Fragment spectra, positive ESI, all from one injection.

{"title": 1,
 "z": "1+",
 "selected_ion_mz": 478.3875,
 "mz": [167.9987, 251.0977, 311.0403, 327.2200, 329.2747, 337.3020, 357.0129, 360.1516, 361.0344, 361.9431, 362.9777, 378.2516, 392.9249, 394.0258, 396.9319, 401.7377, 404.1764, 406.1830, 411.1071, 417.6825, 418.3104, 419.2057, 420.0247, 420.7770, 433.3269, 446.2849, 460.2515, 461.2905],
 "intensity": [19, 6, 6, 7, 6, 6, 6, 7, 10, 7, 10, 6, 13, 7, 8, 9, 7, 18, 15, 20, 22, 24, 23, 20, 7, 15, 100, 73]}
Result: Tentative composition C29H52NO4+. Much of the strong signal is not assigned to this ion. Elutes at 1906 s.

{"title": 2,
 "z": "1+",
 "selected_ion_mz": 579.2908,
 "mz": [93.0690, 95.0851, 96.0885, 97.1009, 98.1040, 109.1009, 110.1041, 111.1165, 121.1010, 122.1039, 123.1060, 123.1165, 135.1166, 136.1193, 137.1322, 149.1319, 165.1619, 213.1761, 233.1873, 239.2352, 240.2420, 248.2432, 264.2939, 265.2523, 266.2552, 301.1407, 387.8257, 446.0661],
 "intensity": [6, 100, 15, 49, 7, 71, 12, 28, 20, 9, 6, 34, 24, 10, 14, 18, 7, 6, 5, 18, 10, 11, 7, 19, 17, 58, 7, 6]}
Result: Tentative composition C32H44NaO8+. This ion alone may not settle the call. Estimated probability 0.61. Elutes at 1909 s.
Peak formulas, by exact mass: 93.0690 C7H9+ | 95.0851 C7H11+ | 97.1009 C7H13+ | 109.1009 C8H13+ | 111.1165 C8H15+ | 121.1010 C9H13+ | 123.1165 C9H15+ | 135.1166 C10H15+ | 137.1322 C10H17+ | 149.1319 C11H17+ | 233.1873 C14H26NaO+ | 265.2523 C18H33O+ | 301.1407 C16H22NaO4+

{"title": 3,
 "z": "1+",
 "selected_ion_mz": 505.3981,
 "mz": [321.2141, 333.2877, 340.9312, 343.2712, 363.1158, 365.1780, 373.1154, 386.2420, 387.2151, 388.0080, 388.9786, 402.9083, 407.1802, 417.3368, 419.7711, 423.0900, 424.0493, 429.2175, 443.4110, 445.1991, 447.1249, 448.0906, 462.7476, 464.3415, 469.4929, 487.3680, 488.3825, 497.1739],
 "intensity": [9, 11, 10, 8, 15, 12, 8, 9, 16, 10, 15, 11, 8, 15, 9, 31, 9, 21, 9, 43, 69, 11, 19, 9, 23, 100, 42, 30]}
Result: Tentative composition C30H53N2O4+. This scan alone may not settle the call. Elutes at 1930 s.

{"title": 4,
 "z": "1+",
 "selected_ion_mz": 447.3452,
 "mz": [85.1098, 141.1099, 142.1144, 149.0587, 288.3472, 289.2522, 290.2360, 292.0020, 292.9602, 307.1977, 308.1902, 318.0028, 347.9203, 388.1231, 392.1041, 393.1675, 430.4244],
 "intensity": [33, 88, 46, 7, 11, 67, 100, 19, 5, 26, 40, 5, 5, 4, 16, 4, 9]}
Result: Tentative composition C28H47O4+. Much of the strong signal is not assigned to this ion. Elutes at 1934 s.

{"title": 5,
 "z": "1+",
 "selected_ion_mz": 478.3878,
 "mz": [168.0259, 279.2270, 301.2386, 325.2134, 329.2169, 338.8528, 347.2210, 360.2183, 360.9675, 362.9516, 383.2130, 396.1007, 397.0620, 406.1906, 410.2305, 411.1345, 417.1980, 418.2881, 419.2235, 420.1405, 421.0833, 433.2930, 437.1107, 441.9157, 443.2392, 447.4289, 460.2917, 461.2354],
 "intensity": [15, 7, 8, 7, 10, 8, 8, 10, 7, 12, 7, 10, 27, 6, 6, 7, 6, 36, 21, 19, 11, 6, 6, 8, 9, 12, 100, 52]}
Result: Tentative composition C29H52NO4+. This scan alone may not settle the call. Much of the strong signal is not assigned to this ion. Elutes at 1937 s.

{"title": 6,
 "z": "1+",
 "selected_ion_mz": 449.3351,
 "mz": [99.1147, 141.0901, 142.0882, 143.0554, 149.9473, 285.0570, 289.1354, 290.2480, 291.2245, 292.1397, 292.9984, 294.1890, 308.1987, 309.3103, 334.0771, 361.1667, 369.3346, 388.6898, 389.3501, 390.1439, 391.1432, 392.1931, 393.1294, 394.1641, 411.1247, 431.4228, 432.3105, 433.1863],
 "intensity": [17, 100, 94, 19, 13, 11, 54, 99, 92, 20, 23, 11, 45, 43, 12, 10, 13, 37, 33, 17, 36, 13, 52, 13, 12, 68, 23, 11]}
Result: Tentative composition C26H45N2O4+. Elutes at 1943 s.

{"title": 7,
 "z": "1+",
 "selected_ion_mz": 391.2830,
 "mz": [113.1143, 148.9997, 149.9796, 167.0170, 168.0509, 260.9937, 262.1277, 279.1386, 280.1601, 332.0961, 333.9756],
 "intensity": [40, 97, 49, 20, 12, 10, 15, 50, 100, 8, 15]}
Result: Tentative composition C24H39O4+. This scan alone may not settle the call. Much of the strong signal is not assigned to this ion. Elutes at 1949 s.

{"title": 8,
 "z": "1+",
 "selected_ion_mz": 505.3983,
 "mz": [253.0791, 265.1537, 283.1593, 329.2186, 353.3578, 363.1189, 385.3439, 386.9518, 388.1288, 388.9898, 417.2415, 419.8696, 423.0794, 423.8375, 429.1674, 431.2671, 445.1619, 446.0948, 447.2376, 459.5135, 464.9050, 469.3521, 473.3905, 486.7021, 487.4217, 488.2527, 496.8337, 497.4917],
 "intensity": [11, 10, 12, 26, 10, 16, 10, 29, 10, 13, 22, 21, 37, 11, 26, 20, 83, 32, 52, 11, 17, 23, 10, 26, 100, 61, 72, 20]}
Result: Tentative composition C30H53N2O4+. This scan alone may not settle the call. Much of the strong signal is not assigned to this ion. Elutes at 1950 s.

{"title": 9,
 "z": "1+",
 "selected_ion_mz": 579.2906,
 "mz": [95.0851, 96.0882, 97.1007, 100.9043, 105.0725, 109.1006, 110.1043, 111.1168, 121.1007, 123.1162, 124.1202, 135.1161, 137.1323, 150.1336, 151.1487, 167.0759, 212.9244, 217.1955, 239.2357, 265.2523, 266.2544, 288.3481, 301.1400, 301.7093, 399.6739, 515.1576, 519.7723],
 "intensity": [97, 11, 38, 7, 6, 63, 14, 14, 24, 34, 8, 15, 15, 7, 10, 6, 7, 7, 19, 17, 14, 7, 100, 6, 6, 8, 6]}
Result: Tentative composition C32H44NaO8+. This ion alone may not settle the call. Estimated probability 0.61. Elutes at 1950 s.
Peak formulas, by exact mass: 95.0851 C7H11+ | 97.1007 C7H13+ | 109.1006 C8H13+ | 111.1168 C8H15+ | 121.1007 C9H13+ | 123.1162 C9H15+ | 135.1161 C10H15+ | 137.1323 C10H17+ | 151.1487 C11H19+ | 217.1955 C16H25+ | 239.2357 C16H31O+ | 265.2523 C18H33O+ | 301.1400 C16H22NaO4+

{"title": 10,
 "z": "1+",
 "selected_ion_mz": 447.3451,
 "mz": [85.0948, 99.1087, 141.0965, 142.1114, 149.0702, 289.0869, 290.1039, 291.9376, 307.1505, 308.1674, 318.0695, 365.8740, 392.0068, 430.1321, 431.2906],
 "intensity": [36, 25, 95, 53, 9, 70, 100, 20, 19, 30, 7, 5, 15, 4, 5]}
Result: Tentative composition C28H47O4+. This scan alone may not settle the call. Much of the strong signal is not assigned to this ion. Elutes at 1964 s.

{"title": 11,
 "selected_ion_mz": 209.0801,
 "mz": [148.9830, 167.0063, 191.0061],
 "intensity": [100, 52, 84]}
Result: Tentative composition C11H13O4+. This scan alone may not settle the call. Much of the strong signal is not assigned to this ion. Elutes at 1966 s.

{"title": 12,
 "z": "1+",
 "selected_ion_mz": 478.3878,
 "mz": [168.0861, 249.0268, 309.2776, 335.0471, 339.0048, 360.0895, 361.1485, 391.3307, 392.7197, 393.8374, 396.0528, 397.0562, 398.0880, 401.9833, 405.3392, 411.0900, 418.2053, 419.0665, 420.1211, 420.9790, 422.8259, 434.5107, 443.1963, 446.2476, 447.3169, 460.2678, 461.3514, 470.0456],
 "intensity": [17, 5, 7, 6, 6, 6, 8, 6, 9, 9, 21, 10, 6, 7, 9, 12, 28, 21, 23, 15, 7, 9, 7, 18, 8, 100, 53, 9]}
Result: Tentative composition C29H52NO4+. This scan alone may not settle the call. Much of the strong signal is not assigned to this ion. Elutes at 1968 s.

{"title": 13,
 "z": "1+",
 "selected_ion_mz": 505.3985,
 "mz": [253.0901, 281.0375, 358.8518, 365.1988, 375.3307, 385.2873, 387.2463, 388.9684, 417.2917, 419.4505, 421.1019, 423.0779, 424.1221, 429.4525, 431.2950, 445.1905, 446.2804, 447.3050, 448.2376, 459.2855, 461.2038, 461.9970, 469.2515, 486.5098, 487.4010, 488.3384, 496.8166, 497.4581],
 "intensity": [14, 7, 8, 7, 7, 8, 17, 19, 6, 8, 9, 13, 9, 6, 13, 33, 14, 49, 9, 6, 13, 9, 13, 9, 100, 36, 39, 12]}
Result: Tentative composition C30H53N2O4+. This scan alone may not settle the call. Much of the strong signal is not assigned to this ion. Elutes at 1971 s.

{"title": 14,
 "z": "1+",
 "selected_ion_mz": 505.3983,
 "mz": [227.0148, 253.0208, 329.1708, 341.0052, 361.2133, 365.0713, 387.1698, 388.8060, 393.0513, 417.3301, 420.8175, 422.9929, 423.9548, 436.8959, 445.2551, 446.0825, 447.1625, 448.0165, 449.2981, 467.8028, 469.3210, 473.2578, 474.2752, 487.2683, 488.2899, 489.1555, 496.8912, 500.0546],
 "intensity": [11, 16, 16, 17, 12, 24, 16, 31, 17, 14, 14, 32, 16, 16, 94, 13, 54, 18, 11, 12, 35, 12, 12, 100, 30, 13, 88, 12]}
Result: Tentative composition C30H53N2O4+. This scan alone may not settle the call. Much of the strong signal is not assigned to this ion. Elutes at 1991 s.

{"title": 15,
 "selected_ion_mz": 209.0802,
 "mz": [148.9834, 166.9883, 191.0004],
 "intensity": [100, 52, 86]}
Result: Tentative composition C11H13O4+. This scan alone may not settle the call. Much of the strong signal is not assigned to this ion. Elutes at 1998 s.

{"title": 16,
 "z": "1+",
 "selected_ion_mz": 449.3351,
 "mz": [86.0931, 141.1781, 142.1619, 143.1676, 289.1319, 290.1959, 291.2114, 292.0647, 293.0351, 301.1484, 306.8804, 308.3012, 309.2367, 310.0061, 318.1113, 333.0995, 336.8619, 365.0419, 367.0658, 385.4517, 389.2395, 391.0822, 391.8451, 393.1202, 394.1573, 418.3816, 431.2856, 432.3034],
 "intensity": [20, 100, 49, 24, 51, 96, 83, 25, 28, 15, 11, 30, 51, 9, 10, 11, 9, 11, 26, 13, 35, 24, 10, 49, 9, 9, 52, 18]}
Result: Tentative composition C26H45N2O4+. This scan alone may not settle the call. Much of the strong signal is not assigned to this ion. Elutes at 2015 s.

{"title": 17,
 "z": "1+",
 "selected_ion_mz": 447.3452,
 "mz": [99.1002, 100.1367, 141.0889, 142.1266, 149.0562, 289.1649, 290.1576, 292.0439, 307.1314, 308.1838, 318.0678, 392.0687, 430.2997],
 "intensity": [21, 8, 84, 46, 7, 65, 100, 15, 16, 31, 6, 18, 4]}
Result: Tentative composition C28H47O4+. This scan alone may not settle the call. Much of the strong signal is not assigned to this ion. Elutes at 2015 s.

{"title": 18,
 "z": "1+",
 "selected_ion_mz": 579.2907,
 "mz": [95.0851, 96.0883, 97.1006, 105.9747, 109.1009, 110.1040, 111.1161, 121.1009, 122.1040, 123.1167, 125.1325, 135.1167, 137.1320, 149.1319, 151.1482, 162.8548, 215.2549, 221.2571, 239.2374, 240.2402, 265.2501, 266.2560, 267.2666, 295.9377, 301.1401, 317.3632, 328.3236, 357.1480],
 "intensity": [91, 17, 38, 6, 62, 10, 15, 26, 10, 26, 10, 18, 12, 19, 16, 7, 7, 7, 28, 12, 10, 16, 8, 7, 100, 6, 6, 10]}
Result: Tentative composition C32H44NaO8+. This ion alone may not settle the call. Estimated probability 0.63. Elutes at 2021 s.
Peak formulas, by exact mass: 95.0851 C7H11+ | 97.1006 C7H13+ | 109.1009 C8H13+ | 111.1161 C8H15+ | 121.1009 C9H13+ | 123.1167 C9H15+ | 125.1325 C9H17+ | 135.1167 C10H15+ | 137.1320 C10H17+ | 149.1319 C11H17+ | 151.1482 C11H19+ | 265.2501 C16H34NaO+ | 267.2666 C18H35O+ | 301.1401 C16H22NaO4+

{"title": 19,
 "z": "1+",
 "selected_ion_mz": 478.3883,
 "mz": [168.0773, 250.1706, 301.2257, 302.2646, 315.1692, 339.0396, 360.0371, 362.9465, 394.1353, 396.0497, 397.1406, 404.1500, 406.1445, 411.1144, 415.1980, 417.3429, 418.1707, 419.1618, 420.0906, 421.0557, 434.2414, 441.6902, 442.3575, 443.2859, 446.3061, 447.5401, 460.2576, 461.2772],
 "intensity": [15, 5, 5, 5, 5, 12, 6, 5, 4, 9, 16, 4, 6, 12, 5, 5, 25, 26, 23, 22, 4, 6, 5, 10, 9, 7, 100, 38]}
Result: Tentative composition C29H52NO4+. This scan alone may not settle the call. Much of the strong signal is not assigned to this ion. Elutes at 2037 s.

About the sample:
Organism or sample type: Homo sapiens
Acquired on: LTQ Velos ETD
Sample: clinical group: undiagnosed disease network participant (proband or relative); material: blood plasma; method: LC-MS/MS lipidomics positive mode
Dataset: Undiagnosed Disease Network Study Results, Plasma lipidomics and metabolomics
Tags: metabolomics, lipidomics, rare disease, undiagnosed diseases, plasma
